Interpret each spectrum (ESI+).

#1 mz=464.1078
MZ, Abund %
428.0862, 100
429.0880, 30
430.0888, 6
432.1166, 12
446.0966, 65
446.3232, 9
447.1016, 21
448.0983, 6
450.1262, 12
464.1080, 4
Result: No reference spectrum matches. Tentative formulas, best first: C20H19FN3O9+, score 0.09. Losses from the precursor: H2O to 446.0966, 2 H2O to 428.0862. tR 4.6 min.

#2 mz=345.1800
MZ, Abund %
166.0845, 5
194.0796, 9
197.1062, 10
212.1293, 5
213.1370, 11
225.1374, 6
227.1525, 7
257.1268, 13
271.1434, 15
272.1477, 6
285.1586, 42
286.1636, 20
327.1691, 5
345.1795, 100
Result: Fragment formulas: 285.1586 C17H21N2O2+, 271.1434 C16H19N2O2+. Tentatively CC1=NC(=Cc2[nH]c(C)c(CCC(=O)O)c2C)C(C)=C1CCC(=O)O (C19H24N2O4, [M+H]+). Likely class: Tetrapyrroles and derivatives. tR 4.6 min.
Candidates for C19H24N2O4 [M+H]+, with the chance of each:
- CC1=NC(=Cc2[nH]c(C)c(CCC(=O)O)c2C)C(C)=C1CCC(=O)O: 55%
- CC1=NC(=Cc2[nH]c(C)c(CCC(=O)O)c2C)C(CCC(=O)O)=C1C (in silico): 3%
- something else: 42%

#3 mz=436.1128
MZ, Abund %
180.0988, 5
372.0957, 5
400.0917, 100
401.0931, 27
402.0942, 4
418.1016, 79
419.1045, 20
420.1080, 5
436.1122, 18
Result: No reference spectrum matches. Formula: undetermined. Losses from the precursor: H2O to 418.1016, 2 H2O to 400.0917. tR 4.6 min.

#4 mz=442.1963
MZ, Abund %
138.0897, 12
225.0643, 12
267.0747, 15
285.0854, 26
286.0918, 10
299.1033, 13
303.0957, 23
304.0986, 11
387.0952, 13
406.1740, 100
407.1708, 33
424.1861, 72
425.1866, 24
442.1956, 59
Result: Peaks explained: 424.1861 C23H26N3O5+, 406.1740 C23H24N3O4+, 285.0854 C15H13N2O4+. Likely formula C23H27N3O6 ([M+H]+, ion C23H28N3O6+). tR 4.7 min.

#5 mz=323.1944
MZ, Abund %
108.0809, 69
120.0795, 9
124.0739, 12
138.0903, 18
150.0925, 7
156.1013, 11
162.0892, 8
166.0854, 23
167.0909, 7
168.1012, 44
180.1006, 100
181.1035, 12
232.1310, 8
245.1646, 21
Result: Main product ions: 180.1006 C10H14NO2+, 168.1012 C9H14NO2+, 108.0809 C7H10N+. Ion formula probably C17H27N2O4+. tR 4.7 min.

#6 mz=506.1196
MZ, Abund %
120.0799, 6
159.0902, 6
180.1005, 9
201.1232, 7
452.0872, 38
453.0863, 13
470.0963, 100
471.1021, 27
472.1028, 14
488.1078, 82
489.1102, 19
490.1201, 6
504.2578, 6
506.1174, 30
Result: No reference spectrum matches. Formula: undetermined. Losses from the precursor: H2O to 488.1078, 2 H2O to 470.0963, 3 H2O to 452.0872. tR 4.7 min.

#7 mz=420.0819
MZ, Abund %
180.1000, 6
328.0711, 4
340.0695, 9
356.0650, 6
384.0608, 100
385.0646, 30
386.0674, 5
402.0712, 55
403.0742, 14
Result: Fragment formulas: 402.0712 C21H12N3O6+, 328.0711 C19H10N3O3+. Likely formula C21H13N3O7 ([M+H]+, ion C21H14N3O7+). tR 4.7 min.

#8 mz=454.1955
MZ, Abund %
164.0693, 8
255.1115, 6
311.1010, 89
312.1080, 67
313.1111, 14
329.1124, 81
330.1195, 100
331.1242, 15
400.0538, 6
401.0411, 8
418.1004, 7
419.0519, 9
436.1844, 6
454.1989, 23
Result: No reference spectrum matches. Tentative formulas, best first: C24H28N3O6+, score 0.61. The first would be C24H27N3O6 as [M+H]+. If C24H28N3O6+: peaks explained: 436.1844 C24H26N3O5+, 311.1010 C17H15N2O4+, 255.1115 C15H15N2O2+, 164.0693 C9H10NO2+. tR 4.7 min.

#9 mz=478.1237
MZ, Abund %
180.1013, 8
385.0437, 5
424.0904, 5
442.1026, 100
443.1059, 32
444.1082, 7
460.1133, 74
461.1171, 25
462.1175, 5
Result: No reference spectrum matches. Tentative formulas, best first: C24H20N3O8+, score 0.12. Losses from the precursor: H2O to 460.1133, 2 H2O to 442.1026. tR 4.8 min.

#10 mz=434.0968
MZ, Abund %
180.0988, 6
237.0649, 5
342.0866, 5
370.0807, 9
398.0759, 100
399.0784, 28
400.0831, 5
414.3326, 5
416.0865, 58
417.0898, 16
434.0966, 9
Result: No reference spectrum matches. Formula: undetermined. Losses from the precursor: H2O to 416.0865, 2 H2O to 398.0759. tR 4.9 min.

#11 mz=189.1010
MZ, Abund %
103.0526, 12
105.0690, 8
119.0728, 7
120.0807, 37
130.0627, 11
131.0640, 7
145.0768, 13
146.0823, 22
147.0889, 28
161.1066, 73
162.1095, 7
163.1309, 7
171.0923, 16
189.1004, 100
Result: Likely formula C11H12N2O ([M+H]+, ion C11H13N2O+). A better scan would help confirm this. tR 4.9 min.
Candidates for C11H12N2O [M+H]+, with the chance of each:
- Antipyrine, Cc1cc(=O)n(-c2ccccc2)n1C: 17%
- something else: 83%

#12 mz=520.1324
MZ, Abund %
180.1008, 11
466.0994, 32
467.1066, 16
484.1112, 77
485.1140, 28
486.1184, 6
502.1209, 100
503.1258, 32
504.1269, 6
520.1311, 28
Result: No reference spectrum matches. Formula: undetermined. Losses from the precursor: H2O to 502.1209, 2 H2O to 484.1112, 3 H2O to 466.0994. tR 5.0 min.

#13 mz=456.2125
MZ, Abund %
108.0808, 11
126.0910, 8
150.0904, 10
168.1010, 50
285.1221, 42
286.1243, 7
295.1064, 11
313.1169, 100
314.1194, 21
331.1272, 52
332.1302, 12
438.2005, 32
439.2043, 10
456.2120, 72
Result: Fragment formulas: 331.1272 C17H19N2O5+, 313.1169 C17H17N2O4+. Likely formula C24H29N3O6 ([M+H]+, ion C24H30N3O6+). tR 5.0 min.

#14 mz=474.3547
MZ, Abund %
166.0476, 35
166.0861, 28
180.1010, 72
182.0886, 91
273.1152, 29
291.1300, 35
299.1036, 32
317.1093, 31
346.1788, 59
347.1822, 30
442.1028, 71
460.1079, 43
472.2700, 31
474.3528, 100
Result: Ion formula probably C29H48NO4+. This ion alone may not settle the call. Some main peaks are unassigned, so the spectrum may be mixed. tR 5.0 min.

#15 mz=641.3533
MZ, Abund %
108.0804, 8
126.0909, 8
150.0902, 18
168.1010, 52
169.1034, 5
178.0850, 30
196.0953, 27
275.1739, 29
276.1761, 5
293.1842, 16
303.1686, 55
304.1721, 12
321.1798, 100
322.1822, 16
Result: Ion formula probably C34H49N4O8+. This ion alone may not settle the call. tR 5.1 min.

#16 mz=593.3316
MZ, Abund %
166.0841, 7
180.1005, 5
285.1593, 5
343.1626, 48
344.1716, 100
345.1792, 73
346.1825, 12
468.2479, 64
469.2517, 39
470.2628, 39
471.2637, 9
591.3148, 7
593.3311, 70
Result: Assigned ions: 469.2517 C28H37O6+, 345.1792 C19H25N2O4+, 343.1626 C19H23N2O4+, 285.1593 C17H21N2O2+, 180.1005 C10H14NO2+. Likely formula C33H44N4O6 ([M+H]+, ion C33H45N4O6+). Likely class: Tetrapyrroles and derivatives. tR 5.3 min.
Candidates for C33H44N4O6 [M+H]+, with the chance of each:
- CCC1=C(C)C(=O)NC1CC1=NC(=Cc2[nH]c(CC3NC(=O)C(CC)C3C)c(C)c2CCC(=O)O)C(CCC(=O)O)=C1C (in silico): 12%
- CCC=C(C)C(Cc1[nH]c(C=C2N=C(CC3NC(=O)C(C)=C3CC)C(C)=C2CCC(=O)O)c(CCC(=O)O)c1C)NC=O: 4%
- something else: 84%

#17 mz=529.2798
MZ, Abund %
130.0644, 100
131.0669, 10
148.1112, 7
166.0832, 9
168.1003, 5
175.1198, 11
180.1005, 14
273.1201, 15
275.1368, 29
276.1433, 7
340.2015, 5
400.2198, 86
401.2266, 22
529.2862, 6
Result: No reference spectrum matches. Formula: undetermined. Small ions: 148.1112 C10H14N+, 130.0644 C9H8N+. tR 5.4 min.

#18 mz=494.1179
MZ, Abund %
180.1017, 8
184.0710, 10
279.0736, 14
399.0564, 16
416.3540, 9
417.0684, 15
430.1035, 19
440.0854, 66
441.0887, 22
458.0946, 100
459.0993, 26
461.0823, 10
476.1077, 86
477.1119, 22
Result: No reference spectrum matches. Tentative formulas, best first: C24H20N3O9+, score 0.26. Losses from the precursor: H2O to 476.1077, 2 H2O to 458.0946, 3 H2O to 440.0854, CH2O2 + H2O to 430.1035. tR 5.4 min.

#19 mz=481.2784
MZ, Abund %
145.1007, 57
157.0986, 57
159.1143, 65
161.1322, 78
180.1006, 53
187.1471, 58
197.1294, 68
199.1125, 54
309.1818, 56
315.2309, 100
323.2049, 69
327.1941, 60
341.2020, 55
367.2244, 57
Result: Ion formula probably C26H41O8+. A better scan would help confirm this. tR 5.4 min.

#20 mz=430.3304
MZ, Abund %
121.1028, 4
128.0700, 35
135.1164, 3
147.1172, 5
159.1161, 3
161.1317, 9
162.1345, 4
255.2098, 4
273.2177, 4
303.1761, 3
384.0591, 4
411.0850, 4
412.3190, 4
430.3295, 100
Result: Fragment formulas: 161.1317 C12H17+, 147.1172 C11H15+, 128.0700 C6H10NO2+. Ion formula probably C27H44NO3+. tR 5.5 min.

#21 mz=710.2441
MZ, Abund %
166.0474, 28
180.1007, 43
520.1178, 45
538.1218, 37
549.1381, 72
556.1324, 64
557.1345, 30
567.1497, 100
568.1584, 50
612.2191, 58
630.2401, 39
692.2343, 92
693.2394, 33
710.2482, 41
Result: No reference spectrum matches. Tentative formulas, best first: C42H36N3O8+, score 0.17. Losses from the precursor: H2O to 692.2343. tR 5.5 min.

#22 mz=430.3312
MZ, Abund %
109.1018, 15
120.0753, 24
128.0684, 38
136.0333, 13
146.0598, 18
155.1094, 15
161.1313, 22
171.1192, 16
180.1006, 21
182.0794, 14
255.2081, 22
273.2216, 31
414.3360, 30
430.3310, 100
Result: Peaks explained: 273.2216 C19H29O+, 255.2081 C19H27+, 180.1006 C10H14NO2+, 161.1313 C12H17+, 146.0598 C9H8NO+, 128.0684 C6H10NO2+. Ion formula probably C27H44NO3+. tR 5.5 min.

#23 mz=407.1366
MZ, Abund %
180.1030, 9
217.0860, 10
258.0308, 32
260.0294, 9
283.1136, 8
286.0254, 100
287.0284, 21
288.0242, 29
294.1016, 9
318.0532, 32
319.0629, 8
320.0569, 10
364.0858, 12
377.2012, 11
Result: Main product ions: 258.0308 C14H9ClNO2+, 217.0860 C13H13O3+. Ion formula probably C20H24ClN2O5+. Some main peaks are unassigned, so the spectrum may be mixed. tR 5.5 min.

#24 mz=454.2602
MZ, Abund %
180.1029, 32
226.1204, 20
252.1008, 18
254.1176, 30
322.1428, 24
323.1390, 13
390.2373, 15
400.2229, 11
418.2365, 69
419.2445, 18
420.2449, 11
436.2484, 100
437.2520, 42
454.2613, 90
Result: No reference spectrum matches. Formula: undetermined. Losses from the precursor: H2O to 436.2484, 2 H2O to 418.2365. tR 5.5 min.

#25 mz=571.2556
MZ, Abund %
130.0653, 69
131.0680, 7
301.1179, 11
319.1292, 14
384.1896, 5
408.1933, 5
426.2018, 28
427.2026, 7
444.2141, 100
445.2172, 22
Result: Ion formula probably C32H35N4O6+. A better scan would help confirm this. tR 5.5 min.

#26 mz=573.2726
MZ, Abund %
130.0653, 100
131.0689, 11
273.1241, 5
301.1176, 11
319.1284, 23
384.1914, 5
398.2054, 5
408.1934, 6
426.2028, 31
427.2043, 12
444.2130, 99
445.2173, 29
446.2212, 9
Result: Assigned ions: 408.1934 C28H26NO2+, 398.2054 C22H28N3O4+, 301.1176 C16H17N2O4+, 130.0653 C9H8N+. Ion formula probably C32H37N4O6+. tR 5.5 min.

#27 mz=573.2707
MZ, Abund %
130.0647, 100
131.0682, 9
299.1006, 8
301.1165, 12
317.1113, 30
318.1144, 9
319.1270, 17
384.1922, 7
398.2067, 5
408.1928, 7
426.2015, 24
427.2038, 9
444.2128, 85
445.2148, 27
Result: Main product ions: 319.1270 C16H19N2O5+, 317.1113 C16H17N2O5+, 301.1165 C16H17N2O4+, 299.1006 C16H15N2O4+, 130.0647 C9H8N+. Ion formula probably C32H37N4O6+. tR 5.6 min.

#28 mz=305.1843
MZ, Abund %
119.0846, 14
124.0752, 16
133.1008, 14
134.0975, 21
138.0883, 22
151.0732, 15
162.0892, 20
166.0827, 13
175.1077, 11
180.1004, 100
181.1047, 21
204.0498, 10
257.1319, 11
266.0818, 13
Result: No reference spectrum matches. Tentative formulas, best first: C17H25N2O3+, score 0.19. Small ions: 133.1008 C10H13+. tR 5.6 min.

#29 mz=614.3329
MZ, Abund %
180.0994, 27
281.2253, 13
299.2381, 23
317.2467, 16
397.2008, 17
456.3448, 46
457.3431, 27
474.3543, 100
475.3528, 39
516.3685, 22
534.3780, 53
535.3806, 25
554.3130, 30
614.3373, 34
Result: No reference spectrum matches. Tentative formulas, best first: C31H54NO7P2+, score 0.10. Losses from the precursor: C2H4O2 to 554.3130, SO3 to 534.3780. tR 5.6 min.

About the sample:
Organism or sample type: Homo sapiens
MS platform: maXis
Study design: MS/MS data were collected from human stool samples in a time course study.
Material: stool
Method: maXis instrument, MS/MS
Study: Human Stool Study from Human Stool
Tags: Human, Time Course, Stool
